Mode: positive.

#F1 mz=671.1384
137.0255: 7
223.0765: 5 <C15H11O2+>
231.0291: 5 <C12H7O5+>
233.0620: 5
239.0701: 5 <C15H11O3+>
243.0666: 5 <C14H11O4+>
249.0541: 9 <C16H9O3+>
251.0702: 15 <C16H11O3+>
253.0517: 6
267.0687: 8
268.0726: 10
269.0826: 8
271.0609: 79 <C15H11O5+>
272.0639: 13
277.0493: 12 <C17H9O4+>
279.0659: 10 <C17H11O4+>
285.0757: 24 <C16H13O5+>
295.0610: 35 <C17H11O5+>
296.0625: 8
297.0759: 11 <C17H13O5+>
313.0715: 100 <C17H13O6+>
314.0764: 21
323.0551: 15 <C18H11O6+>
331.0825: 27 <C17H15O7+>
332.0862: 5
341.0667: 16 <C18H13O7+>
653.1301: 21 <C35H25O13+ loss of H2O>
654.1310: 6
-> Ion C35H27O14+, likely [M+H]+ of C35H26O14; structure open. Retention 294 s.

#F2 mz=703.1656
135.0439: 8 <C8H7O2+>
139.0392: 21 <C7H7O3+>
151.0377: 10
153.0544: 18 <C8H9O3+>
163.0398: 9 <C9H7O3+>
181.0496: 30 <C9H9O4+>
245.0461: 11
249.0533: 8
267.0652: 12 <C16H11O4+>
271.0613: 59 <C15H11O5+>
272.0641: 13
277.0500: 17 <C17H9O4+>
285.0764: 12 <C16H13O5+>
295.0611: 67 <C17H11O5+>
296.0628: 12
313.0716: 100 <C17H13O6+>
314.0744: 20
315.0860: 16 <C17H15O6+>
323.0556: 55 <C18H11O6+>
324.0602: 13
327.0864: 22 <C18H15O6+>
341.0650: 16 <C18H13O7+>
521.1083: 15 <C27H21O11+ loss of C9H10O4>
522.1122: 8
653.1274: 68
654.1347: 29
683.1376: 11
701.1509: 16
-> Ion C36H31O15+, likely [M+H]+ of C36H30O15; structure open. Class: 2-arylbenzofuran flavonoids. Retention 297 s.
Structure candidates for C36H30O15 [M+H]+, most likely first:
  O=C(C=Cc1ccc(O)c2c1C(C(=O)OC(Cc1ccc(O)cc1)C(=O)O)C(c1ccc(O)c(O)c1)O2)OC(Cc1ccc(O)c(O)c1)C(=O)O, p=18%
  O=C(C=Cc1ccc(O)c2c1C(C(=O)OC(Cc1ccc(O)c(O)c1)C(=O)O)C(c1ccc(O)c(O)c1)O2)OC(Cc1ccc(O)cc1)C(=O)O (in silico), p=4%
  something else, p=78%

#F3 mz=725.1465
135.0423: 4 <C6H8NaO2+>
295.0609: 5 <C17H11O5+>
319.0560: 4
325.0724: 11 <C18H13O6+>
326.0648: 4
339.0875: 5 <C19H15O6+>
351.0823: 20
352.0838: 8
353.0644: 4 <C17H14NaO7+>
385.0888: 11 <C18H18NaO8+>
395.0239: 4
395.0748: 56 <C19H16NaO8+>
396.0787: 12
447.0617: 4
681.1556: 4
723.1240: 4
725.1473: 100 <C36H30NaO15+ (precursor)>
-> Tentatively O=CC(Cc1ccc(O)c(O)c1)OC(=O)C1c2c(C=CC(=O)OC(Cc3ccc(O)c(O)c3)C(=O)O)ccc(O)c2OC1c1ccc(O)c(O)c1 or a related isomer (C36H30O15, [M+Na]+). This ion alone may not settle the call. Retention 297 s.

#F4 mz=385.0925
133.0273: 20
135.0443: 23 <C8H7O2+>
137.0236: 50 <C7H5O3+>
150.0332: 30
153.0549: 100 <C8H9O3+>
154.0600: 9
163.0395: 54 <C9H7O3+>
173.0211: 13
181.0515: 10
188.0117: 15
191.0321: 12
192.0411: 28 <C10H8O4+•>
193.0495: 22 <C10H9O4+ loss of C10H8O4>
203.0357: 27
207.0279: 12
224.0674: 37 <C11H12O5+•>
237.0541: 13 <C15H9O3+ loss of C5H8O5>
238.0614: 8
265.0499: 44 <C16H9O4+ loss of C4H8O4>
266.0566: 24
267.0601: 9
275.0352: 11
293.0453: 83 <C17H9O5+ loss of C3H8O3>
294.0512: 36
312.0623: 24 <C17H12O6+•>
321.0365: 11
325.0734: 12
353.0641: 11
-> Tentative composition C20H17O8+. Retention 310 s.

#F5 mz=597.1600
135.0448: 8 <C8H7O2+>
137.0216: 11 <C5H6NaO3+>
139.0390: 27 <C7H7O3+>
153.0549: 11 <C8H9O3+>
163.0392: 34 <C9H7O3+>
173.0219: 7 <C8H6NaO3+>
177.0183: 8 <C9H5O4+>
177.0554: 8 <C10H9O3+>
181.0511: 19
189.0185: 34
192.0411: 11 <C10H8O4+•>
193.0484: 16 <C8H10NaO4+>
217.0505: 8 <C12H9O4+>
237.0768: 14 <C12H13O5+>
238.0836: 52 <C12H14O5+•>
283.0645: 6 <C7H16NaO10+>
293.0447: 42 <C17H9O5+>
294.0530: 48 <C17H10O5+•>
295.0584: 16
312.0616: 6
321.0415: 14
325.0754: 8 <C9H18NaO11+>
353.0662: 39 <C19H13O7+>
354.0706: 8
367.0815: 18 <C20H15O7+>
368.0829: 7
399.1082: 100 <C21H19O8+ loss of C7H11NaO5>
400.1111: 26
-> Ion C28H30NaO13+, likely [M+Na]+ of C28H30O13; structure open. This scan alone may not settle the call. Retention 324 s.
Structure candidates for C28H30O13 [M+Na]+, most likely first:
  CC(=O)OCC1OC(Oc2cc3c(cc2C2OCC4C(c5ccc6c(c5)OCO6)OCC24)OCO3)C(O)C(O)C1O (in silico), p=11%
  CC(=O)OC1C(O)C(CO)OC(Oc2cc3c(cc2C2OCC4C(c5ccc6c(c5)OCO6)OCC24)OCO3)C1O (in silico), p=3%
  something else, p=86%

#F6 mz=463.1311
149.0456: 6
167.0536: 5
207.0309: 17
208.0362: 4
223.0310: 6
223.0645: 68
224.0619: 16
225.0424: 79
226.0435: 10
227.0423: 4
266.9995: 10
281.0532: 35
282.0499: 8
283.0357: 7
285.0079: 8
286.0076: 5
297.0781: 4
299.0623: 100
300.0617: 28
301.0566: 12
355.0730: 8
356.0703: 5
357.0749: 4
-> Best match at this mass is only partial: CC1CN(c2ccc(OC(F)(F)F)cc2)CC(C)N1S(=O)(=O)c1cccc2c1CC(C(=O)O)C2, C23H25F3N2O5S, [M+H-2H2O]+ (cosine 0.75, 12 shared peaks). Retention 497 s.

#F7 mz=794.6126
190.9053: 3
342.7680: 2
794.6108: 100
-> Ion formula C44H85NNaO9+; adduct and structure open. This ion alone may not settle the call. Retention 673 s.

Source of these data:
Source given for the study: food metagenome
MS platform: maXis
Preparation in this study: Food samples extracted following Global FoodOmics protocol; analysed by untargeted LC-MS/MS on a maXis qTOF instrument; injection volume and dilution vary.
Material: oregano, fresh, garden
Study: GFOP - subsets - Qemistree
Keywords: food, global foodomics
Repository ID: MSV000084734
